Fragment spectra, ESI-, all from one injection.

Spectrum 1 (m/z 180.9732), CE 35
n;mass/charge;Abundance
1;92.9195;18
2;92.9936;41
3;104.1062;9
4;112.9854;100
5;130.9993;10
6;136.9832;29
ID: Losses from the precursor: CO2 to 136.9832. [M-H+HCOONa]- of C2HF3O2; best candidate, uncertain: Trifluoroacetic acid, O=C(O)C(F)(F)F. Another ion of the same compound would help confirm this. Estimated probability 0.69. RT 5.0 min.

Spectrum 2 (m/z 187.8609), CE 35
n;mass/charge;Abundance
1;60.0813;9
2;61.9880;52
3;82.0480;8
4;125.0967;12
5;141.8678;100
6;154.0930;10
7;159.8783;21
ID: Reads as inorganic or metal-containing ion. Estimated probability 0.80. RT 5.0 min.

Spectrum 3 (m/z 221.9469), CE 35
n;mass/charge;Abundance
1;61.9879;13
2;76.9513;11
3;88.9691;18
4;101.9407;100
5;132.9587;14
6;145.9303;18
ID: Reads as inorganic or metal-containing ion. Estimated probability 0.80. RT 5.0 min.

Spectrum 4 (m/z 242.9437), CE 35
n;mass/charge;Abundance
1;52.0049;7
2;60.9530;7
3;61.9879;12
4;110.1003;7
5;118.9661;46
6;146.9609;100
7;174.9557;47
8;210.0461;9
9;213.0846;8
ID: Reads as inorganic or metal-containing ion. This scan alone may not settle the call. Estimated probability 0.78. RT 5.0 min.

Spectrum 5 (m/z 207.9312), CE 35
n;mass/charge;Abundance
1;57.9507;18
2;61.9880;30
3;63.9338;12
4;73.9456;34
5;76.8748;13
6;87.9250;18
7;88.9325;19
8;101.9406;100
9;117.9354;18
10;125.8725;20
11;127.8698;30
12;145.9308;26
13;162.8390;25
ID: Reads as inorganic or metal-containing ion. Estimated probability 0.80. RT 5.0 min.

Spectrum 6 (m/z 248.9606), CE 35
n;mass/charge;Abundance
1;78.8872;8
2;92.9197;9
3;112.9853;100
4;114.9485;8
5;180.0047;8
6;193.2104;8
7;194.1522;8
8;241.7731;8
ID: Reads as inorganic or metal-containing ion. Estimated probability 0.65. RT 5.0 min.

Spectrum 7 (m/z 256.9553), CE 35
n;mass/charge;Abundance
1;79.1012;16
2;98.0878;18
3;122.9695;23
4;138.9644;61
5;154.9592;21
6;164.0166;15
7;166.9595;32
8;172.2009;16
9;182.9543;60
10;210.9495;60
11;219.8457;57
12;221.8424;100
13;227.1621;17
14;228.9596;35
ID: Reads as inorganic or metal-containing ion. Estimated probability 0.80. RT 5.0 min.

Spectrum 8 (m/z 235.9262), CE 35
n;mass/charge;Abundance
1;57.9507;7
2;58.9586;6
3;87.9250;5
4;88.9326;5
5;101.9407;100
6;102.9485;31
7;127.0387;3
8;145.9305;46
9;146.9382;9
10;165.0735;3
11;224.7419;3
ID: Reads as inorganic or metal-containing ion. Estimated probability 0.80. RT 5.0 min.

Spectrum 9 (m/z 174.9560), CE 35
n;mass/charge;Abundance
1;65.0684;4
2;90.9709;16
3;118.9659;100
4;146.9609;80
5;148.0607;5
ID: Reads as calcium adduct ion (CaC3H3O6-). Estimated probability 0.89. RT 5.0 min.

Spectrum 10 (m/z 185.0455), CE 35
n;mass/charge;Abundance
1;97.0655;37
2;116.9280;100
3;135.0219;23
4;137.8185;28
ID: Tentative composition C8H9O5-. This scan alone may not settle the call. Much of the strong signal is not assigned to this ion. RT 5.0 min.

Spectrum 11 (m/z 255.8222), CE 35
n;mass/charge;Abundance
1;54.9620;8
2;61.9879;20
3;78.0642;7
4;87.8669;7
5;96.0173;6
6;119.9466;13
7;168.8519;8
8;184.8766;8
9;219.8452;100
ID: Reads as inorganic or metal-containing ion. This scan alone may not settle the call. Estimated probability 0.78. RT 5.1 min.

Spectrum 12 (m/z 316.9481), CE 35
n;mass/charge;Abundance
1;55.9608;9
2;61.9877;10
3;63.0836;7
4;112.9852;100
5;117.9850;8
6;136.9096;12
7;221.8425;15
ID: Reads as inorganic or metal-containing ion. Estimated probability 0.80. RT 5.1 min.

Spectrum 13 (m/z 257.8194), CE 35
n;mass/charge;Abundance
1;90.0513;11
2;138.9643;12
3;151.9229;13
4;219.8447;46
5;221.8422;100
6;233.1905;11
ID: Reads as inorganic or metal-containing ion. Estimated probability 0.80. RT 5.1 min.

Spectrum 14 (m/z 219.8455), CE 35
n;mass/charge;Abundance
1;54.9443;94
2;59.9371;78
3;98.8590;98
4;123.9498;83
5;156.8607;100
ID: Reads as inorganic or metal-containing ion. Estimated probability 0.65. RT 5.1 min.

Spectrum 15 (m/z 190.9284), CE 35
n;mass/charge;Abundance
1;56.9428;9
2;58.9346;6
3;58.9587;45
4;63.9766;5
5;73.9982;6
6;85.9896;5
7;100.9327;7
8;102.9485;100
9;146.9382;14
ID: Reads as inorganic or metal-containing ion. Estimated probability 0.80. RT 5.1 min.

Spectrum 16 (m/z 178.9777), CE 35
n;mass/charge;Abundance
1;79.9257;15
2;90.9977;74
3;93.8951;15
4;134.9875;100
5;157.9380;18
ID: Reads as inorganic or metal-containing ion. Estimated probability 0.65. RT 5.1 min.

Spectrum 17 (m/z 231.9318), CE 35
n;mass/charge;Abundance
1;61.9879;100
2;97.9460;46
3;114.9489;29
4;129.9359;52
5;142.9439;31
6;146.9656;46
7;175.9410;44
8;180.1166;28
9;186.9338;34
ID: Reads as inorganic or metal-containing ion. Estimated probability 0.80. RT 5.1 min.

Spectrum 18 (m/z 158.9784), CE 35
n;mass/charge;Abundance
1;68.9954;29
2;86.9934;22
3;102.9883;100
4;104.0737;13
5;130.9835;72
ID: Reads as magnesium adduct ion (MgC3H3O6-). Estimated probability 0.86. RT 5.1 min.

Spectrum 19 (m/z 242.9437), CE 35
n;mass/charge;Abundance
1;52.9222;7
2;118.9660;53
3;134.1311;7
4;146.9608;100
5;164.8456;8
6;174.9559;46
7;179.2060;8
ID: Reads as inorganic or metal-containing ion. Estimated probability 0.80. RT 5.1 min.

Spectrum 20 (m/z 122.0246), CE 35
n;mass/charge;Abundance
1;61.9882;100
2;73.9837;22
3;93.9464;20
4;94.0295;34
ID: Losses from the precursor: CO to 94.0295. Composition C6H4NO2-; not identified further. Much of the strong signal is not assigned to this ion. RT 5.1 min.

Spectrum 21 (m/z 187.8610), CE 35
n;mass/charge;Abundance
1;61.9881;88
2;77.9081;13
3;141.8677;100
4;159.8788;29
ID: Reads as inorganic or metal-containing ion. Estimated probability 0.80. RT 5.1 min.

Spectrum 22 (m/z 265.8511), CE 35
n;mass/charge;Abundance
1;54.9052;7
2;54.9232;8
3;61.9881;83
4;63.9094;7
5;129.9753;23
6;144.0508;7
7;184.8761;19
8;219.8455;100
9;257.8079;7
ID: Reads as inorganic or metal-containing ion. Estimated probability 0.80. RT 5.1 min.

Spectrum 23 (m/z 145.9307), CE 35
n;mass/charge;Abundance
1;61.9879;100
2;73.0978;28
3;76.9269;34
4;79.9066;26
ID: Reads as inorganic or metal-containing ion. Estimated probability 0.65. RT 5.1 min.

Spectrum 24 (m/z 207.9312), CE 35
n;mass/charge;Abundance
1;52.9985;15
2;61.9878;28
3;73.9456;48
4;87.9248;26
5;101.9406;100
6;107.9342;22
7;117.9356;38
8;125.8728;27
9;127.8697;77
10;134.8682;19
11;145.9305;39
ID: Reads as inorganic or metal-containing ion. Estimated probability 0.80. RT 5.1 min.

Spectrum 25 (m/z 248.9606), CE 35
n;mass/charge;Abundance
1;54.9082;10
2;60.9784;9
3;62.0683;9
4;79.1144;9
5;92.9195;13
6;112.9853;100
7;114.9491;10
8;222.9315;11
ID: Reads as inorganic or metal-containing ion. Estimated probability 0.65. RT 5.1 min.

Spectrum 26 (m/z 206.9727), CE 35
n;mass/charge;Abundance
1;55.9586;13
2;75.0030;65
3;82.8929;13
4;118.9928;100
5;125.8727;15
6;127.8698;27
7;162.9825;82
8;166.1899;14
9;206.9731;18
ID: Reads as inorganic or metal-containing ion. This scan alone may not settle the call. Estimated probability 0.78. RT 5.1 min.

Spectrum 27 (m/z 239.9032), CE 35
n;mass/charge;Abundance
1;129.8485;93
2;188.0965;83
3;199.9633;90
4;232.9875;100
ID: Reads as inorganic or metal-containing ion. Estimated probability 0.65. RT 5.1 min.

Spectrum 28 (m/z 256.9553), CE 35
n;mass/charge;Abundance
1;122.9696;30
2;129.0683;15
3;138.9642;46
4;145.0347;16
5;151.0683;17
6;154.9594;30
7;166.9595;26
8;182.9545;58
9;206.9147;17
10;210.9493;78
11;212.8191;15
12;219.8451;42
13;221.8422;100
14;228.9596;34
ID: Reads as inorganic or metal-containing ion. Estimated probability 0.80. RT 5.1 min.

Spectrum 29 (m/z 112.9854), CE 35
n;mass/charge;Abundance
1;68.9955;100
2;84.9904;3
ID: Losses from the precursor: CO2 to 68.9955. Likely Trifluoroacetic acid, O=C(O)C(F)(F)F (C2HF3O2, [M-H]-). Likely class: Carboxylic acids and derivatives. Estimated probability 0.73. RT 5.1 min.
Chance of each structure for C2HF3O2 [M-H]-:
- 0.73 Trifluoroacetic acid, O=C(O)C(F)(F)F
- 0.27 something else

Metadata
Source: Vibrio cholerae
Acquired on: Thermo Fusion Orbitrap
Method: rp neg
Material: bacterial cells
Strain: N16961 background
Sample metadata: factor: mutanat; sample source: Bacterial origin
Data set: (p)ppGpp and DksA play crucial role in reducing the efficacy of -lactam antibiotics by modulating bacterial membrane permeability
